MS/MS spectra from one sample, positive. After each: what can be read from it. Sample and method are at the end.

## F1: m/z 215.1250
(57.070) 3; (76.076) 9 C3H10NO+; (85.065) 3; (116.071) 3; (116.107) 16
(139.073) 100; (151.073) 27; (153.088) 7; (171.099) 5; (172.097) 23
(173.100) 6; (174.991) 3; (193.002) 3; (215.125) 40 C7H15N6O2+ (precursor)
ID: Tentatively 2-N,4-N-bis(methoxymethyl)-1,3,5-triazine-2,4,6-triamine, COCNc1nc(N)nc(NCOC)n1 (C7H14N6O2, [M+H]+). Likely class: Triazines. Estimated probability 0.67. RT 0.4 min.
Candidates for C7H14N6O2 [M+H]+, with the chance of each: 2-N,4-N-bis(methoxymethyl)-1,3,5-triazine-2,4,6-triamine, COCNc1nc(N)nc(NCOC)n1 0.67 | 2-N,2-N-bis(methoxymethyl)-1,3,5-triazine-2,4,6-triamine, COCN(COC)c1nc(N)nc(N)n1 0.10 | none of these 0.23

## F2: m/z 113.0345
(67.054) 4; (68.050) 8; (69.034) 14; (69.070) 1; (70.029) 23 C3H4NO+ (loss of HNCO)
(71.049) 2; (72.937) 2; (79.054) 1; (85.065) 1; (95.024) 2 C4H3N2O+ (loss of H2O)
(95.049) 2; (96.008) 13 C4H2NO2+ (loss of NH3); (96.081) 2; (113.034) 100 C4H5N2O2+ (precursor)
ID: [M+H]+ of C4H4N2O2, probably Uracil, O=c1cc[nH]c(=O)[nH]1. Estimated probability 0.78. RT 0.4 min.
Candidates for C4H4N2O2 [M+H]+, with the chance of each: Uracil, O=c1cc[nH]c(=O)[nH]1 0.78 | none of these 0.22

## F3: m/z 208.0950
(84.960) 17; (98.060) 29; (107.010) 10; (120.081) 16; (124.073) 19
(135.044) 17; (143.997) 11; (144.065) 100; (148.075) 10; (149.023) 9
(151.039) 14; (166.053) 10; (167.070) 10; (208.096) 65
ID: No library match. No confident formula. Fragments with one fitting formula: 144.065 C6H10NO3+, 120.081 C8H10N+, 98.060 C5H8NO+. RT 0.4 min.

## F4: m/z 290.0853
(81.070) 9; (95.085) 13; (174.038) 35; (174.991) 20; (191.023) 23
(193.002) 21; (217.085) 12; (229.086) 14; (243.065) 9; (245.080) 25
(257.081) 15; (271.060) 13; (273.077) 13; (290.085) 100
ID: Likely metal adduct ion. Estimated probability 0.65. RT 0.4 min.

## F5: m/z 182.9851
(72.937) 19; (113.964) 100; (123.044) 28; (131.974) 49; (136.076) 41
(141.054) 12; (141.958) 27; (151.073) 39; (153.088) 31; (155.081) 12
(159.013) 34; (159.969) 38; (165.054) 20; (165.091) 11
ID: Likely iron adduct ion: FeC5H7N2O2+. Estimated probability 0.77. RT 0.4 min.

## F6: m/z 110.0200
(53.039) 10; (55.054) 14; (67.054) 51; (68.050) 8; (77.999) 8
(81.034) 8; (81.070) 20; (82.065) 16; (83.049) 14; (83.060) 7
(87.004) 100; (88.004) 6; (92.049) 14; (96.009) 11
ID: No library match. No confident formula. RT 0.4 min.

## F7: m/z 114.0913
(68.050) 4 C4H6N+ (loss of C2H6O); (69.033) 11 C4H5O+ (loss of C2H7N); (69.070) 12 C5H9+ (loss of CH3NO); (70.029) 4 C3H4NO+ (loss of C3H8); (72.081) 5 C4H10N+ (loss of C2H2O)
(72.937) 7; (79.054) 5 C6H7+ (loss of H2O + NH3); (86.060) 3 C4H8NO+ (loss of C2H4); (87.044) 4; (90.948) 5
(96.008) 3; (96.081) 4 C6H10N+ (loss of H2O); (97.065) 4 C6H9O+ (loss of NH3); (114.091) 100 C6H12NO+ (precursor)
ID: Likely formula C6H11NO ([M+H]+, ion C6H12NO+). Estimated probability 0.77. RT 0.4 min.
Candidates for C6H11NO [M+H]+, with the chance of each: Caprolactam, OC1=NCCCCC1 0.25 | 3-iminohexan-2-one, CCCC(=N)C(C)=O 0.05 | none of these 0.70

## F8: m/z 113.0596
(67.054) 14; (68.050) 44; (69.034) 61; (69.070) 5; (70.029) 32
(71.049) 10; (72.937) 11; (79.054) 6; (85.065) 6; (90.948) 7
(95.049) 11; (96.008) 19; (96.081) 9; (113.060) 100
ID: Ion formula C6H9O2+; adduct and structure open. RT 0.4 min.

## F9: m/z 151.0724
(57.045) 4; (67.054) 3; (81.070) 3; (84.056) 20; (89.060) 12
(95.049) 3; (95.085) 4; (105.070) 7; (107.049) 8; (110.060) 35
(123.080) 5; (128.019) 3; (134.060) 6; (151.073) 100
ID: Tentative composition C7H12NaO2+. Another ion of the same compound would help confirm this. RT 0.4 min.

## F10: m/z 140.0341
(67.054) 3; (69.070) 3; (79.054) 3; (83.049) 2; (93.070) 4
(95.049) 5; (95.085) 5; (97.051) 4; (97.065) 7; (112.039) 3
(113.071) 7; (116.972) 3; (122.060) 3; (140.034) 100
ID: Tentative composition C6H6NO3+. This scan alone may not settle the call. RT 0.5 min.

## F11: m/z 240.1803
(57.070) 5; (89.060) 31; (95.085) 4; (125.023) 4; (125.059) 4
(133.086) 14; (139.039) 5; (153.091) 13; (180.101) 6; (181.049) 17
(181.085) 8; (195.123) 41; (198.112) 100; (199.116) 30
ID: Tentative composition C10H26NO5+. This scan alone may not settle the call. Much of the strong signal is not assigned to this ion. RT 0.5 min.

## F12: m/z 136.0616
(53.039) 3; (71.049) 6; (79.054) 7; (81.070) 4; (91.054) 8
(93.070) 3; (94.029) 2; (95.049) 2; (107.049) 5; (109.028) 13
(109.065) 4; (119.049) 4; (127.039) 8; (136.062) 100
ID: Tentative composition C5H6N5+. May be an in-source fragment. RT 0.5 min.

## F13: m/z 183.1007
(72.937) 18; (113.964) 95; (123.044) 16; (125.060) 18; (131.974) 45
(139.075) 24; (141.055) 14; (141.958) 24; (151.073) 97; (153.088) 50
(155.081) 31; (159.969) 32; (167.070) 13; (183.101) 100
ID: Tentative composition C10H15O3+. This scan alone may not settle the call. Much of the strong signal is not assigned to this ion. RT 0.5 min.

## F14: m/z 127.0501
(57.034) 2 C3H5O+ (loss of C2H2N2O); (69.034) 3 C4H5O+ (loss of CH2N2O); (81.033) 3; (81.070) 5; (82.065) 3
(84.044) 6 C4H6NO+ (loss of HNCO); (85.051) 3; (86.060) 5; (99.044) 3; (100.076) 2
(109.028) 5; (109.040) 5 C5H5N2O+ (loss of H2O); (110.024) 18 C5H4NO2+ (loss of NH3); (127.050) 100 C5H7N2O2+ (precursor)
ID: [M+H]+ of C5H6N2O2, probably Thymine, Cc1cnc(O)nc1O. Estimated probability 0.84. RT 0.5 min.
Candidates for C5H6N2O2 [M+H]+, with the chance of each: Thymine, Cc1cnc(O)nc1O 0.84 | none of these 0.16

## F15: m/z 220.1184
(85.065) 7 C5H9O+ from *CC=C(C)CO; (90.055) 74; (111.044) 6; (116.034) 11; (120.057) 8
(124.075) 7 C7H10NO+ (loss of C3H4N4); (136.062) 92 C5H6N5+ protonated adenine; (175.074) 11 C9H9N3O+•; (184.097) 19; (202.108) 37 C10H12N5+ (loss of H2O)
(202.180) 7; (203.038) 6; (203.069) 7; (220.118) 100 C10H14N5O+ (precursor)
ID: [M+H]+ of C10H13N5O, probably Zeatin, CC(=CCNc1nc[nH]c2ncnc1-2)CO. Estimated probability 0.88. RT 0.5 min.
Candidates for C10H13N5O [M+H]+, with the chance of each: Zeatin, CC(=CCNc1nc[nH]c2ncnc1-2)CO 0.88 | none of these 0.12

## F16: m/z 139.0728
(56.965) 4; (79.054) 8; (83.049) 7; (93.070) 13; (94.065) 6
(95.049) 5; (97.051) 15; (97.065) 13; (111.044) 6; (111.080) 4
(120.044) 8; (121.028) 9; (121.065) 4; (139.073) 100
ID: Ion formula C4H7N6+; adduct and structure open. This scan alone may not settle the call. RT 0.5 min.

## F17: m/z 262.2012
(81.070) 10 C6H9+; (98.096) 17 C6H12N+; (116.107) 12 C6H14NO+; (124.039) 8; (151.073) 14
(152.076) 8; (156.138) 38 C9H18NO+; (174.149) 100 C9H20NO2+ (loss of C4H8O2); (216.018) 11; (217.085) 8
(244.191) 8; (245.080) 8; (245.226) 8; (262.202) 95 C13H28NO4+ (precursor)
ID: Likely formula C13H27NO4 ([M+H]+, ion C13H28NO4+). Estimated probability 0.70. RT 0.5 min.

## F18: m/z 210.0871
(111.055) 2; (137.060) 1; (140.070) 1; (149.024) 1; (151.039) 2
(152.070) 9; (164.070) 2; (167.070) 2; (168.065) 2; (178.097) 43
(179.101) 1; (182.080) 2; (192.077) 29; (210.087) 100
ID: Ion formula C9H12N3O3+; adduct and structure open. RT 0.5 min.

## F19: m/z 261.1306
(116.107) 11; (151.073) 100; (156.138) 7; (165.088) 10; (174.149) 18
(177.091) 26; (195.099) 11; (199.094) 8 C8H16NaO4+ (loss of C2H6O2); (205.086) 23; (213.109) 7 C9H18NaO4+ (loss of CH4O2)
(217.086) 9; (219.065) 8; (243.063) 6; (261.130) 57 C10H22NaO6+ (precursor)
ID: Tentative composition C10H22NaO6+. Another ion of the same compound would help confirm this. Estimated probability 0.65. RT 0.5 min.

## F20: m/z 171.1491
(72.044) 22 C3H6NO+ (loss of C6H13N); (84.081) 17 C5H10N+ (loss of C4H9NO); (89.071) 38 C3H9N2O+ (loss of C6H10); (111.044) 10; (112.076) 11 C6H10NO+ (loss of C3H9N)
(125.961) 9; (129.102) 100 C6H13N2O+ (loss of C3H6); (130.086) 14; (130.966) 16; (139.073) 27
(148.018) 12; (148.977) 50; (153.055) 12; (171.149) 52 C9H19N2O+ (precursor)
ID: Likely formula C9H18N2O ([M+H]+, ion C9H19N2O+). Estimated probability 0.81. RT 0.5 min.
Candidates for C9H18N2O [M+H]+, with the chance of each: 3-Cyclohexyl-1,1-dimethylurea, CN(C)C(=O)NC1CCCCC1 0.18 | none of these 0.82

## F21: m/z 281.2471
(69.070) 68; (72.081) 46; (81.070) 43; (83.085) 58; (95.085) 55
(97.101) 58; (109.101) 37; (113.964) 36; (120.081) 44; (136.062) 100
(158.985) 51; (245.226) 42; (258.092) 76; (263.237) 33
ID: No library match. No confident formula. Neutral losses: H2O to 263.237, 2 H2O to 245.226. Fragments with one fitting formula: 109.101 C8H13+, 97.101 C7H13+, 95.085 C7H11+, 83.085 C6H11+, 81.070 C6H9+, 72.081 C4H10N+, 69.070 C5H9+. RT 0.5 min.

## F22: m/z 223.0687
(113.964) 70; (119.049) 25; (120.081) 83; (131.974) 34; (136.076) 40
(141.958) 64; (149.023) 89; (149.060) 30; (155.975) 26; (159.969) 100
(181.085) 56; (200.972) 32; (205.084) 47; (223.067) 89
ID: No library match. No confident formula. RT 0.6 min.

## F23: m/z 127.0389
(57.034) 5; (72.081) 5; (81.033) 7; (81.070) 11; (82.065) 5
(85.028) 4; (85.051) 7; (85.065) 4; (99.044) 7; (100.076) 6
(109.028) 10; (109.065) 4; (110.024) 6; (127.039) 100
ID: Ion formula C6H7O3+; adduct and structure open. RT 0.6 min.

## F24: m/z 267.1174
(81.070) 3; (95.085) 4; (123.080) 3; (136.062) 19 C5H6N5+; (175.070) 2
(176.059) 2; (202.038) 8; (203.023) 2; (205.081) 100 C6H10N6NaO+ (loss of C2H6O2); (206.084) 3
(220.049) 11; (221.053) 2; (237.107) 4; (267.115) 2 C8H16N6NaO3+ (precursor)
ID: Likely formula C8H16N6O3 ([M+Na]+, ion C8H16N6NaO3+). Estimated probability 0.76. RT 0.6 min.
Candidates for C8H16N6O3 [M+Na]+, with the chance of each: COCN(COC)c1nc(N)nc(NCO)n1 0.47 | COCNc1nc(NCO)nc(NCOC)n1 0.10 | COCNc1nc(N)nc(N(CO)COC)n1 0.05 | none of these 0.38

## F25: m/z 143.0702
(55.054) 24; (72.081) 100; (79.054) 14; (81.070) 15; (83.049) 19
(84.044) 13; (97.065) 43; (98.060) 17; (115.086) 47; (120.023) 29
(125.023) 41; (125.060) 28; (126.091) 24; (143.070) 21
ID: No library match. No confident formula. Neutral losses: H2O to 125.060, CH2O2 to 97.065, C2H4O2 to 83.049, CH2O2 + H2O to 79.054. Fragments with one fitting formula: 125.060 C7H9O2+, 98.060 C5H8NO+, 97.065 C6H9O+, 84.044 C4H6NO+, 83.049 C5H7O+, 81.070 C6H9+, 79.054 C6H7+, 55.054 C4H7+. RT 0.6 min.

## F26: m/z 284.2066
(57.070) 33 C4H9+; (69.070) 30 C5H9+; (71.085) 27 C5H11+; (81.070) 28 C6H9+; (83.085) 24 C6H11+
(89.060) 83 C4H9O2+; (95.086) 30 C7H11+; (97.101) 22 C7H13+; (130.065) 23; (133.086) 50 C6H13O3+
(158.060) 29; (175.087) 23; (206.036) 24; (239.149) 100 C10H23O6+ (loss of C2H7N)
ID: Likely formula C12H26O6 ([M+NH4]+, ion C12H30NO6+). Estimated probability 0.83. RT 0.6 min.
Candidates for C12H26O6 [M+NH4]+, with the chance of each: 3,6,9,12,15-Pentaoxaheptadecan-1-ol, CCOCCOCCOCCOCCOCCO 0.10 | none of these 0.90

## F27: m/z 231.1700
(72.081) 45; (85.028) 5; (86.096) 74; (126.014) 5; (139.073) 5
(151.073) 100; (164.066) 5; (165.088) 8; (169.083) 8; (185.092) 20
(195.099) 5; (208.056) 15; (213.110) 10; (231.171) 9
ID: Ion formula C11H23N2O3+; adduct and structure open. This scan alone may not settle the call. RT 0.6 min.

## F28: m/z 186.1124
(57.070) 95 C4H9+; (67.054) 13 C5H7+; (81.070) 50 C6H9+; (85.028) 47 C4H5O2+; (85.065) 11 C5H9O+
(93.070) 12 C7H9+ (loss of C2H7NO3); (100.076) 12 C5H10NO+ (loss of C4H6O2); (102.055) 85 C4H8NO2+ (loss of C5H8O); (102.091) 100 C5H12NO+ (loss of C4H4O2); (103.095) 14
(121.101) 44; (123.080) 10 C8H11O+ (loss of CH5NO2); (123.117) 15; (167.106) 23
ID: Likely formula C9H15NO3 ([M+H]+, ion C9H16NO3+). Estimated probability 0.83. RT 0.6 min.
Candidates for C9H15NO3 [M+H]+, with the chance of each: CC(=O)CC(=O)NC(=O)CC(C)C (in silico) 0.07 | 2-methyl-N-(3-oxobutanoyl)butanamide, CCC(C)C(=O)NC(=O)CC(C)=O 0.06 | N-(3-oxobutanoyl)pentanamide, CCCCC(=O)NC(=O)CC(C)=O 0.04 | none of these 0.83

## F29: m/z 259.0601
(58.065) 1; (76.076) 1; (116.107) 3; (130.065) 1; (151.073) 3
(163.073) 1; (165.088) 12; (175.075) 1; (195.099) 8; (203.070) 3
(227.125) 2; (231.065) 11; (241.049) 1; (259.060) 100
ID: Ion formula C14H11O5+; adduct and structure open. This scan alone may not settle the call. RT 0.6 min.

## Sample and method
Source: Alternaria
Mass spectrometer: Q Exactive
Study design: Nearly 200 Alternaria isolates from a citizen-science soil collection were cultured in duplicate on Cheerios solid medium and extracted with ethyl acetate. LC-MS/MS profiling was used to assess chemical feature and scaffold diversity across ITS-based clades.
Time: 3 weeks
Extract: ethyl acetate
Material: fungal culture extract
Method: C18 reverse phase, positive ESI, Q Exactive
Project: Chemical and Genetic Fungal Diversity
Tags: LCMS, ALTERNARIA
